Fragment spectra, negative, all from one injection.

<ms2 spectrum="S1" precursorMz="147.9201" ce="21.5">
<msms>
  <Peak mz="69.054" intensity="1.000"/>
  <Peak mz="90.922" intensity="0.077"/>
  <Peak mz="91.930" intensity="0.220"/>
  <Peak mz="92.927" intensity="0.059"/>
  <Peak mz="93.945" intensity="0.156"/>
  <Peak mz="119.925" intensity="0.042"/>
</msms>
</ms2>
Likely inorganic or metal-containing ion. A better scan would help confirm this. Eluted at 1268 s.

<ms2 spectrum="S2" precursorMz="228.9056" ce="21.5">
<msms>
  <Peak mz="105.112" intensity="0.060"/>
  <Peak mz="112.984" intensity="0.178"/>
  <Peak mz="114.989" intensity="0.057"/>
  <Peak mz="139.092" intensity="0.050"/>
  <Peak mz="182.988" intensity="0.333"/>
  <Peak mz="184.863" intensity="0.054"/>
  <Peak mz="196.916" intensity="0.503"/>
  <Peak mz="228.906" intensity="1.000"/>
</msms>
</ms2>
Likely inorganic or metal-containing ion. The spectrum may be mixed. Eluted at 1269 s.

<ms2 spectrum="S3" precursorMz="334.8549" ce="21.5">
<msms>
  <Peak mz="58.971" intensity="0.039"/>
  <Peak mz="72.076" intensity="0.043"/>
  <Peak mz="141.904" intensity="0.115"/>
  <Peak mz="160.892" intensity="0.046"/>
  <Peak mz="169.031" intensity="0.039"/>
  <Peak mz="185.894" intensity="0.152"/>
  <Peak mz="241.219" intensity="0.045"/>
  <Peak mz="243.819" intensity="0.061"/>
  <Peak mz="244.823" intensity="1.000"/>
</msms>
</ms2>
Likely inorganic or metal-containing ion. Eluted at 1269 s.

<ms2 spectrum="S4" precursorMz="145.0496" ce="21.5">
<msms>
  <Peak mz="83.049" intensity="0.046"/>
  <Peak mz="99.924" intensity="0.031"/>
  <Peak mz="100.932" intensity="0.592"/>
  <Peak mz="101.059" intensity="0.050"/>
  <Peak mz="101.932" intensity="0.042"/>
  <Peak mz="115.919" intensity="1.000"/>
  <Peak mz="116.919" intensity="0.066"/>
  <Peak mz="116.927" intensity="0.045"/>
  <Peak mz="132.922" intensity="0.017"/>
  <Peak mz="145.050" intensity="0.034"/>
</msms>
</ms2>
Likely inorganic or metal-containing ion. The spectrum may be mixed. Eluted at 1269 s.

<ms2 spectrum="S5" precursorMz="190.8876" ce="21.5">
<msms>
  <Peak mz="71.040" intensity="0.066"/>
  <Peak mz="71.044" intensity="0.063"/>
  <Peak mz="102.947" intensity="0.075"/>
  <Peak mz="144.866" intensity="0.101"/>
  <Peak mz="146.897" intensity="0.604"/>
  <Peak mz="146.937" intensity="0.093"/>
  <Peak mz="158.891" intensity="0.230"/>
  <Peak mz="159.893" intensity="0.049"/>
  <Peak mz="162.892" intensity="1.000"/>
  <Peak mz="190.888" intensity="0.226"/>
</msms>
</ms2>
Likely inorganic or metal-containing ion. The spectrum may be mixed. Eluted at 1270 s.

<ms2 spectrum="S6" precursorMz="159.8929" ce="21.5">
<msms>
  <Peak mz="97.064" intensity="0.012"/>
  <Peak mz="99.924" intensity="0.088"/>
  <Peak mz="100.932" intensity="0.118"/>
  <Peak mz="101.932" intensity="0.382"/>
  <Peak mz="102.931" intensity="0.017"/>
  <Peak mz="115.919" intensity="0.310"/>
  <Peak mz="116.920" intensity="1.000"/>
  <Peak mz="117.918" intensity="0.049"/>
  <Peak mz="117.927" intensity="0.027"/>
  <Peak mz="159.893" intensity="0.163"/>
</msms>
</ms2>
Likely inorganic or metal-containing ion. The spectrum may be mixed. Eluted at 1270 s.

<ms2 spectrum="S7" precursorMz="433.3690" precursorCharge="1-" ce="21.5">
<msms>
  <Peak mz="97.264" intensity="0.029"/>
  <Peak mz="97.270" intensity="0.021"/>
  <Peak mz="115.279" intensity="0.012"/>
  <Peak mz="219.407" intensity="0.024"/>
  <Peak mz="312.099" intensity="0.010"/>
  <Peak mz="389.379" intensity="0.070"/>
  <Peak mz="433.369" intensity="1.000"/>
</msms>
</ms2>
Ion formula C28H49O3-; adduct and structure open. A better scan would help confirm this. Eluted at 1270 s.

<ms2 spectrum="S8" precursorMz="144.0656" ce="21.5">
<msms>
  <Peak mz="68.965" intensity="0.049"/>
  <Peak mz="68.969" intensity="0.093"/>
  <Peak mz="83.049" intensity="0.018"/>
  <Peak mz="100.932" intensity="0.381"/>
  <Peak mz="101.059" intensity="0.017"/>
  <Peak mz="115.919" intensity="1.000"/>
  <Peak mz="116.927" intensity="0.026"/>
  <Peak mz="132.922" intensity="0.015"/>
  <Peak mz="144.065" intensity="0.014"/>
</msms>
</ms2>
Likely inorganic or metal-containing ion. Eluted at 1270 s.

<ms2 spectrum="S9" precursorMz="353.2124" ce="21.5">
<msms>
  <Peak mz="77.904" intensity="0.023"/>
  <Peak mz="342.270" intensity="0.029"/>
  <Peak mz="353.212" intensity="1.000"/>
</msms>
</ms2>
Ion formula probably C23H29O3-. A better scan would help confirm this. Eluted at 1270 s.

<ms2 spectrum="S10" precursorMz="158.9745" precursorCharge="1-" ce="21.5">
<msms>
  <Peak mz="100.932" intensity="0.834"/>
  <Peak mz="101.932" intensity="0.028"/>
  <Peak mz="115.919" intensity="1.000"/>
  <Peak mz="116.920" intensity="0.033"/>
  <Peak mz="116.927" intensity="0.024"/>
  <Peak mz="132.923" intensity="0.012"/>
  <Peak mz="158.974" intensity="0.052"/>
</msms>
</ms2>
Likely inorganic or metal-containing ion. Eluted at 1271 s.

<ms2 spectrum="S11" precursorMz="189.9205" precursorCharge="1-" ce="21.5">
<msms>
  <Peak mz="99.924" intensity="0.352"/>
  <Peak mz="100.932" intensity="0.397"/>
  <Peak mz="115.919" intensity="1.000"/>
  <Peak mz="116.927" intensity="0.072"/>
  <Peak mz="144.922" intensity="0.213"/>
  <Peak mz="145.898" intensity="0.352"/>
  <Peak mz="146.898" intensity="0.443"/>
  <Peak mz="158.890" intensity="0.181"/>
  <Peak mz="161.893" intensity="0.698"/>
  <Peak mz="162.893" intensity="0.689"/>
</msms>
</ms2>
Likely inorganic or metal-containing ion. Eluted at 1271 s.

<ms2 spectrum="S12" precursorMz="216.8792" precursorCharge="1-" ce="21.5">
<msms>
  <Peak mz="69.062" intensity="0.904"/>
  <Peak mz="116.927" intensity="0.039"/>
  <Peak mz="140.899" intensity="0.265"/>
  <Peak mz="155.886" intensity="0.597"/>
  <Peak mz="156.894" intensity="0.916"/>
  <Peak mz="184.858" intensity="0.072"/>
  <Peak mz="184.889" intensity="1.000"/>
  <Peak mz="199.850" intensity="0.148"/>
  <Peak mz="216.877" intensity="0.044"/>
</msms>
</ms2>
Likely inorganic or metal-containing ion. Eluted at 1271 s.

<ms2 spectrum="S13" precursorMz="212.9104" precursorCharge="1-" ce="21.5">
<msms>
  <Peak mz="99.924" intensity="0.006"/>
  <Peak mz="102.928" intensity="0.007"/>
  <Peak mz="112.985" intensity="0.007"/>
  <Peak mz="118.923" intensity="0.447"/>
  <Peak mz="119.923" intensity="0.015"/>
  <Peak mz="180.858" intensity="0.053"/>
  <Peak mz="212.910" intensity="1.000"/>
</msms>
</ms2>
Likely inorganic or metal-containing ion. Eluted at 1272 s.

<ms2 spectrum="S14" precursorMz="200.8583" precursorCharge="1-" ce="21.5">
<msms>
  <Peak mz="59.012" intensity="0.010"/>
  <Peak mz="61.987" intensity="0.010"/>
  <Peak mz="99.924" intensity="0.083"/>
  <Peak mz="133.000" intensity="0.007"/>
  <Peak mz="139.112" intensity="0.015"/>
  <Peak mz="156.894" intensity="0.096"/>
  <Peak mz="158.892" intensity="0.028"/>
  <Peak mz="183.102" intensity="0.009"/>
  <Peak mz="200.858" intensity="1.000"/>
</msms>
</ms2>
Likely inorganic or metal-containing ion. Eluted at 1273 s.

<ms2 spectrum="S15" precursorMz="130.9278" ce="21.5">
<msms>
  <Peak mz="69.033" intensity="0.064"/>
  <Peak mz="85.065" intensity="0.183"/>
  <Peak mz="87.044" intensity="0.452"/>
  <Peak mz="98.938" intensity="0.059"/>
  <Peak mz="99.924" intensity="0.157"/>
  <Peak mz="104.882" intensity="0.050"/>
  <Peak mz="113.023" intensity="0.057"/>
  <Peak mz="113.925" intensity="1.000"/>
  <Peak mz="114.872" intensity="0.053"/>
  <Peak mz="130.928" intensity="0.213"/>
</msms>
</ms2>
Likely inorganic or metal-containing ion. The spectrum may be mixed. Eluted at 1273 s.

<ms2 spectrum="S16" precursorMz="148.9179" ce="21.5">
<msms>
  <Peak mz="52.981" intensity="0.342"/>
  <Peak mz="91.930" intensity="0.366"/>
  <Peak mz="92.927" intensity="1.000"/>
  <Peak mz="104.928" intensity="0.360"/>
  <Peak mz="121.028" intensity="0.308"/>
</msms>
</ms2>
Likely inorganic or metal-containing ion. Eluted at 1273 s.

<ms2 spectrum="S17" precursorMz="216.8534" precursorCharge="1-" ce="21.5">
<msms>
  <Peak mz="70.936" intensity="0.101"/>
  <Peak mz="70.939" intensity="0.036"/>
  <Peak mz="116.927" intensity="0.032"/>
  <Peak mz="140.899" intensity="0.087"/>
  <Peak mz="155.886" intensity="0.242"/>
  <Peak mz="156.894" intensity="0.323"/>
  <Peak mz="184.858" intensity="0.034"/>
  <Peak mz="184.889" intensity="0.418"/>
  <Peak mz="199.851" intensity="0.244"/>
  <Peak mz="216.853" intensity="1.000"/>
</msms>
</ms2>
Likely inorganic or metal-containing ion. Eluted at 1274 s.

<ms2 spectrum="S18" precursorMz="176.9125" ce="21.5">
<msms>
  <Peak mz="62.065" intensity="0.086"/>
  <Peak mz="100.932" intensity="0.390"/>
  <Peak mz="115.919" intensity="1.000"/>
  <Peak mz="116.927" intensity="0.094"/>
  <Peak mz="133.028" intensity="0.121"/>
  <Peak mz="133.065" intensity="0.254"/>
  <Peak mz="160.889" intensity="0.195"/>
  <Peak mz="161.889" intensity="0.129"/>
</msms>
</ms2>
Likely inorganic or metal-containing ion. Eluted at 1275 s.

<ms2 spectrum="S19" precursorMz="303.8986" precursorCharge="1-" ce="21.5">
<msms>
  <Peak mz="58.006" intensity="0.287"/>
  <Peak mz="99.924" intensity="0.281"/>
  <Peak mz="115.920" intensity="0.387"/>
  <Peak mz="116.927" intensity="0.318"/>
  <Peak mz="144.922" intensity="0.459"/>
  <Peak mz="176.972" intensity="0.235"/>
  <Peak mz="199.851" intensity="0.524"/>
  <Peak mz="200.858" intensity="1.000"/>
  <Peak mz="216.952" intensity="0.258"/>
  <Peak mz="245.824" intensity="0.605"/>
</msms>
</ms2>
Likely inorganic or metal-containing ion. Eluted at 1275 s.

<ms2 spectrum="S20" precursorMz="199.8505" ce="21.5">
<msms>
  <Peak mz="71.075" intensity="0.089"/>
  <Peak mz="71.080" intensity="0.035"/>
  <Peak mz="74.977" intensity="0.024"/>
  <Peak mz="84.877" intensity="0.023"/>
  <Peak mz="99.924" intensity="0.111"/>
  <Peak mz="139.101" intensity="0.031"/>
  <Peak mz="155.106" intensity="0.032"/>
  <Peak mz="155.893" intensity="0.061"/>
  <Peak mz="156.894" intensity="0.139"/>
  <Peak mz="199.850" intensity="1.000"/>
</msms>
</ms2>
Likely inorganic or metal-containing ion. A better scan would help confirm this. Eluted at 1275 s.

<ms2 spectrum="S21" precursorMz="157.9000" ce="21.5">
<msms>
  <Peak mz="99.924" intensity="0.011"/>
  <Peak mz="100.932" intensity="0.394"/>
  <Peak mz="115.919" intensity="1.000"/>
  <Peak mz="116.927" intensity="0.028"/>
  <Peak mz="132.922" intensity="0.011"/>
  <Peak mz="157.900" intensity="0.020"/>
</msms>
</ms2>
Likely inorganic or metal-containing ion. Eluted at 1275 s.

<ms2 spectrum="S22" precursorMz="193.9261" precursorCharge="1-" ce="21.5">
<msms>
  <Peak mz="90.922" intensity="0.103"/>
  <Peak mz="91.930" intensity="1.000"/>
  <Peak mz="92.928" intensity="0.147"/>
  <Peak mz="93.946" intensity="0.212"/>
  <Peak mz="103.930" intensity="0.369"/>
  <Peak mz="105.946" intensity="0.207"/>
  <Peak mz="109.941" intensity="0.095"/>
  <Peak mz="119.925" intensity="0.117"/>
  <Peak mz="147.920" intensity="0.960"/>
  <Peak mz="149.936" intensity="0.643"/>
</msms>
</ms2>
Likely inorganic or metal-containing ion. Eluted at 1276 s.

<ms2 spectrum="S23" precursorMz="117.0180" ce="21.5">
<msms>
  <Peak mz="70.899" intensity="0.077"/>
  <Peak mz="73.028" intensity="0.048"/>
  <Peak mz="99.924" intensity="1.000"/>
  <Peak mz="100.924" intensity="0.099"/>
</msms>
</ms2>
Likely inorganic or metal-containing ion. The spectrum may be mixed. Eluted at 1276 s.

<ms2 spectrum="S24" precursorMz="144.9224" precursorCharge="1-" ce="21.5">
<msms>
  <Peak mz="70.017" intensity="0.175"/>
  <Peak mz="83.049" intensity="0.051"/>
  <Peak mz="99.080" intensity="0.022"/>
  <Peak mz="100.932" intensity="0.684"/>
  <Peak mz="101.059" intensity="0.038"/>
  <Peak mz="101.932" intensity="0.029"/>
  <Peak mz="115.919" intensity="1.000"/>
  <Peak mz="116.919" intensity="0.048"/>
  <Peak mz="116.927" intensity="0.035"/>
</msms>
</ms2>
Likely inorganic or metal-containing ion. Eluted at 1277 s.

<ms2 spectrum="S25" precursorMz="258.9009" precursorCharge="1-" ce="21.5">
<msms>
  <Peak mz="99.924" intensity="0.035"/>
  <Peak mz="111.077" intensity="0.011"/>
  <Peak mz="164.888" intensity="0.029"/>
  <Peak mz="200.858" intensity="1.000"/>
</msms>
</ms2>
Likely inorganic or metal-containing ion. A better scan would help confirm this. Eluted at 1277 s.

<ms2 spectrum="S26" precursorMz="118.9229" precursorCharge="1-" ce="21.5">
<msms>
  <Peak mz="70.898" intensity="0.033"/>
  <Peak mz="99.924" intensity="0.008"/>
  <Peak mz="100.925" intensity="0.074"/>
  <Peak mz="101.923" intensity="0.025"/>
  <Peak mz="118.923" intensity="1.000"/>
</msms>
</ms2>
Likely inorganic or metal-containing ion. The spectrum may be mixed. Eluted at 1277 s.

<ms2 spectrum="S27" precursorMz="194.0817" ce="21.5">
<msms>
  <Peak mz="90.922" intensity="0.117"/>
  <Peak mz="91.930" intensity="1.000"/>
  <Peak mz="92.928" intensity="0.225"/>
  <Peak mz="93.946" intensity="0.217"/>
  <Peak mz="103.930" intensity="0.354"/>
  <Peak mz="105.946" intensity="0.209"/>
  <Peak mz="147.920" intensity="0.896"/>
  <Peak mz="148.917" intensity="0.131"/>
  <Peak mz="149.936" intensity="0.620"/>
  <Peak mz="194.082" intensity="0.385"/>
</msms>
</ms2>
Likely inorganic or metal-containing ion. The spectrum may be mixed. Eluted at 1278 s.

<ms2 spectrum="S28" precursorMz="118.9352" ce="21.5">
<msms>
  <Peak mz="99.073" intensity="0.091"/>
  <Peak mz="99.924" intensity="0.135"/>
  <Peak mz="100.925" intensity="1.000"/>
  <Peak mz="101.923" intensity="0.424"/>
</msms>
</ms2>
Likely inorganic or metal-containing ion. A better scan would help confirm this. The spectrum may be mixed. Eluted at 1278 s.

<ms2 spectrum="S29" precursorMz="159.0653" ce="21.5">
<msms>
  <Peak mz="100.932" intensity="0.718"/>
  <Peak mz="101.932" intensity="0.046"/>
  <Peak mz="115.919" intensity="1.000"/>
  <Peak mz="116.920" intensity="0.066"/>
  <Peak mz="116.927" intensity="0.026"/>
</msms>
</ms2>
Likely inorganic or metal-containing ion. The spectrum may be mixed. Eluted at 1278 s.

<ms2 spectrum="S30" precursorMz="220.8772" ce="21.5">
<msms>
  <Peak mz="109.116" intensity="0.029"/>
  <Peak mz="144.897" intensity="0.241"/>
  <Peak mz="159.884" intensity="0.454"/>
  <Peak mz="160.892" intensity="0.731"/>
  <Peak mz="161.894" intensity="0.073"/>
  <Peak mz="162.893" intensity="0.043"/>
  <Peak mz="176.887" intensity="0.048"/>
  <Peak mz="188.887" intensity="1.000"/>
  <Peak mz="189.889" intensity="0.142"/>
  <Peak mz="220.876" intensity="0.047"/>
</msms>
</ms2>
Likely inorganic or metal-containing ion. Eluted at 1279 s.

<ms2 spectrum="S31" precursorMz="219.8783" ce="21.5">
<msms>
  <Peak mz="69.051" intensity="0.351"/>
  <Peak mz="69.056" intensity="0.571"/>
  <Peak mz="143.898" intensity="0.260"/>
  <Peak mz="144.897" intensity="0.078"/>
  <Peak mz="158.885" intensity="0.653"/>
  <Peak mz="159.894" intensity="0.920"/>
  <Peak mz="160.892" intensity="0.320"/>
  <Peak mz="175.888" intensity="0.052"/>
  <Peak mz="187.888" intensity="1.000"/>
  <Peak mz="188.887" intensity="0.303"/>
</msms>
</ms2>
Likely inorganic or metal-containing ion. Eluted at 1279 s.

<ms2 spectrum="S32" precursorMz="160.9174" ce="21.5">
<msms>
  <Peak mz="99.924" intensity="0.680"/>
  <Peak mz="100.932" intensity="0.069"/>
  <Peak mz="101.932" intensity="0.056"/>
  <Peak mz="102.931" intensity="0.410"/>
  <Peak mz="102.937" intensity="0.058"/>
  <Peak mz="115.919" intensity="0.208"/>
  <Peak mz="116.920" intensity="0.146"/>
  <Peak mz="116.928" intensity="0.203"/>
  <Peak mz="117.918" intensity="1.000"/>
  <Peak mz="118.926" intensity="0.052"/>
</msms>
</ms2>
Likely inorganic or metal-containing ion. The spectrum may be mixed. Eluted at 1279 s.

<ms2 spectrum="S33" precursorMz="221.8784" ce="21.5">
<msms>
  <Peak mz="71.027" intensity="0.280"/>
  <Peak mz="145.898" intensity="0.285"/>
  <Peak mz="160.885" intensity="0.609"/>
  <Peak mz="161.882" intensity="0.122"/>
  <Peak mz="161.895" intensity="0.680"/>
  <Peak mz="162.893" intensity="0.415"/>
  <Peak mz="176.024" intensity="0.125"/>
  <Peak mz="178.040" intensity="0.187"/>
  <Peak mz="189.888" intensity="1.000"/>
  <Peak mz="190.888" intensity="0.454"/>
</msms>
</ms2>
Likely inorganic or metal-containing ion. Eluted at 1279 s.

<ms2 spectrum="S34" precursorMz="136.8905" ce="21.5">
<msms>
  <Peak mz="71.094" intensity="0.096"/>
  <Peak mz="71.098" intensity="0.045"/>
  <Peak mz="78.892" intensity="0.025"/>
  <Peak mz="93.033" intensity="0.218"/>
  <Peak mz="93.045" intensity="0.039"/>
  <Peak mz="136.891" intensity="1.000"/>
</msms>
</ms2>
Likely inorganic or metal-containing ion. A better scan would help confirm this. The spectrum may be mixed. Eluted at 1280 s.

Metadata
Sample origin: Solanum lycopersicum
Instrument: Thermo Q Exactive Plus Orbitrap
Material: roots
Extract: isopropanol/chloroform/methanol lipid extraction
Strain: Moneymaker
Method: C30 reversed phase, negative mode
Treatment: hypoxia (48 h waterlogging)
Sample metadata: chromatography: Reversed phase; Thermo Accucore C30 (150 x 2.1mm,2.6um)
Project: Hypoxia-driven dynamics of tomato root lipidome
